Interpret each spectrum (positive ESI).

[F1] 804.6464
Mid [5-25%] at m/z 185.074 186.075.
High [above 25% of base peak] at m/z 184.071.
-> Composition C45H91NO8P+; not identified further. Retention time: 57.8 min.

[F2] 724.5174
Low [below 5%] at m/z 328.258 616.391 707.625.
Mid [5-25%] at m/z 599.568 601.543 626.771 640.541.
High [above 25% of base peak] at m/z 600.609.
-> Ion formula probably C41H73NO7P+. What was isolated is the M+2 isotope of that ion. Retention time: 57.4 min.

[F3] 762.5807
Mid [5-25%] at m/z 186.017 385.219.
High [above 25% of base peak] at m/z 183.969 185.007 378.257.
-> Ion formula probably C42H83NO8P+. What was isolated is the M+2 isotope of that ion. Retention time: 56.6 min.

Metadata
Organism: Homo sapiens
MS platform: LTQ Orbitrap Velos
Preparation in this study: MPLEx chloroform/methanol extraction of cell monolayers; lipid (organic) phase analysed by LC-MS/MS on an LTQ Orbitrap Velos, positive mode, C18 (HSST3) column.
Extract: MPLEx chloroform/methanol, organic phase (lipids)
Material: cultured lung cells, lipid extract
Method: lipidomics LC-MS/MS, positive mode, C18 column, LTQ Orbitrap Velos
Strain: Calu-3
Treatment: pandemic H1N1 influenza virus (Cal04)
Time: 0 h
Project: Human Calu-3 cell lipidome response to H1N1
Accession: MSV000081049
